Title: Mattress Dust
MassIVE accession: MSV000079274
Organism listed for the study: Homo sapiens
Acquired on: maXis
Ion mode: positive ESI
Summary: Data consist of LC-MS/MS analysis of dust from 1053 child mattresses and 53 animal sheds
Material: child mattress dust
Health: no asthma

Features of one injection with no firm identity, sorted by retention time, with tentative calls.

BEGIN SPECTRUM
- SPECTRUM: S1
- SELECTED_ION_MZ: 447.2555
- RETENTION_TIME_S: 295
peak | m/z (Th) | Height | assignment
1 | 317.188 | 0.05 | 
2 | 331.172 | 0.05 | C14H28NaO7+ (loss of C6H12O2)
3 | 375.235 | 0.83 | 
4 | 376.237 | 0.12 | 
5 | 447.255 | 1.00 | C20H40NaO9+ (precursor)
END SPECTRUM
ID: Likely formula C20H40O9 ([M+Na]+, ion C20H40NaO9+). Class: Carboxylic acids and derivatives. A better scan would help confirm this. Estimated probability 0.90.
Ranked candidates for C20H40O9 [M+Na]+: CC(O)COC(C)COC(C)COC(C)COC(C)COC(C)COCC(=O)O (in silico) (12%) | CC(CO)OCC(C)OCC(C)OCC(C)OCC(C)OCC(C)OCC(=O)O (in silico) (4%) | other (84%)

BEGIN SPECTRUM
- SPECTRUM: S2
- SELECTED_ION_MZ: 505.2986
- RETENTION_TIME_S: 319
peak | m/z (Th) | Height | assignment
1 | 415.272 | 0.05 | C22H39O7+ (loss of CH7NaO3)
2 | 433.274 | 0.56 | C20H42NaO8+ (loss of C3H4O2)
3 | 434.278 | 0.12 | 
4 | 505.298 | 1.00 | C23H46NaO10+ (precursor)
END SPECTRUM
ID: Likely formula C23H46O10 ([M+Na]+, ion C23H46NaO10+). This ion alone may not settle the call. Estimated probability 0.89.

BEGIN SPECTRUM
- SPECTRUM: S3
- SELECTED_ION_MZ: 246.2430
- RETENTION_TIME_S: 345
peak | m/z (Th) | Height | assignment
1 | 148.087 | 0.04 | 
2 | 203.080 | 0.04 | 
3 | 210.224 | 0.11 | 
4 | 228.232 | 1.00 | C14H30NO+ (loss of H2O)
5 | 229.236 | 0.25 | 
END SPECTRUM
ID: Likely formula C14H31NO2 ([M+H]+, ion C14H32NO2+). Estimated probability 0.83.

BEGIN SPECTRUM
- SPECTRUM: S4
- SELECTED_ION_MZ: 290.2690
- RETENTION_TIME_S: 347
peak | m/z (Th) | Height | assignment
1 | 100.077 | 0.04 | 
2 | 118.086 | 0.15 | C5H12NO2+ (loss of C11H24O)
3 | 128.105 | 0.02 | 
4 | 196.209 | 0.02 | 
5 | 210.223 | 0.03 | 
6 | 228.232 | 0.21 | C14H30NO+ (loss of C2H6O2)
7 | 229.234 | 0.04 | 
8 | 254.246 | 0.04 | 
9 | 255.250 | 0.03 | 
10 | 272.258 | 1.00 | C16H34NO2+ (loss of H2O)
11 | 273.261 | 0.14 | 
12 | 290.270 | 0.14 | C16H36NO3+ (precursor)
END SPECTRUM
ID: Best ion formula, uncertain: C16H36NO3+. Estimated probability 0.79.

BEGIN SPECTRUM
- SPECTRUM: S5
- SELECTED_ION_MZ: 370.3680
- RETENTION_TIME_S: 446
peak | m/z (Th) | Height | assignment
1 | 184.172 | 0.03 | 
2 | 202.180 | 0.12 | C11H24NO2+ (loss of C12H24)
3 | 203.185 | 0.03 | 
4 | 214.254 | 0.12 | C14H32N+ (loss of C9H16O2)
5 | 255.228 | 0.03 | 
6 | 268.262 | 0.02 | C17H34NO+ (loss of C6H14O)
7 | 370.369 | 1.00 | C23H48NO2+ (precursor)
END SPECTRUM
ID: Likely 8-carboxyoctyl-dodecyl-dimethylazanium, CCCCCCCCCCCC[N+](C)(C)CCCCCCCCC(=O)O or a close isomer (C23H48NO2, [M]+). Class: Fatty Acyls. Estimated probability 0.72.
Ranked candidates for C23H48NO2 [M]+: 8-carboxyoctyl-dodecyl-dimethylazanium, CCCCCCCCCCCC[N+](C)(C)CCCCCCCCC(=O)O (72%) | other (28%)

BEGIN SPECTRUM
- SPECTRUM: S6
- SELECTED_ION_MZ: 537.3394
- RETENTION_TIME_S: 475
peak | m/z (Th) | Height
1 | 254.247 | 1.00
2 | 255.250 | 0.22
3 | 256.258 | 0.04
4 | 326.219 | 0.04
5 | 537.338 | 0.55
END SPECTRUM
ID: Best ion formula, uncertain: C28H50NaO8+. A better scan would help confirm this. Much of the strong signal is not assigned to this ion.

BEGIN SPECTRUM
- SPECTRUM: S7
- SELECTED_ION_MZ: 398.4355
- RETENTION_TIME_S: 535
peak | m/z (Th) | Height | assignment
1 | 97.101 | 0.05 | C7H13+
2 | 111.117 | 0.03 | C8H15+
3 | 183.172 | 0.03 | 
4 | 212.239 | 0.06 | C14H30N+ (loss of C12H26O)
5 | 214.252 | 0.51 | C14H32N+ (loss of C12H24O)
6 | 215.257 | 0.11 | 
7 | 311.291 | 0.04 | 
8 | 341.303 | 0.06 | 
9 | 396.420 | 0.13 | 
10 | 398.435 | 1.00 | C26H56NO+ (precursor)
END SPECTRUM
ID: Likely formula C26H56NO ([M]+, ion C26H56NO+). Estimated probability 0.87.
Ranked candidates for C26H56NO [M]+: dodecyl-(12-hydroxydodecyl)-dimethylazanium, CCCCCCCCCCCC[N+](C)(C)CCCCCCCCCCCCO (49%) | other (51%)

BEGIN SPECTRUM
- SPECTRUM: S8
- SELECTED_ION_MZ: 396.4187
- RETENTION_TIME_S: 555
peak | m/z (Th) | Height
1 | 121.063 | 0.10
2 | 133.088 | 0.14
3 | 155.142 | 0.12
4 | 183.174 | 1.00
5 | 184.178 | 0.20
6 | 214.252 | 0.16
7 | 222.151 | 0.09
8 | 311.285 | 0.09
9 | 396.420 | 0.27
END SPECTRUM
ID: Ranked ion formulas (unconfirmed): C26H54NO+ (score 0.85, explains 70%). The first would be C26H53NO as [M+H]+. If C26H54NO+: assigned ions: 214.252 C14H32N+, 183.174 C12H23O+, 155.142 C10H19O+.
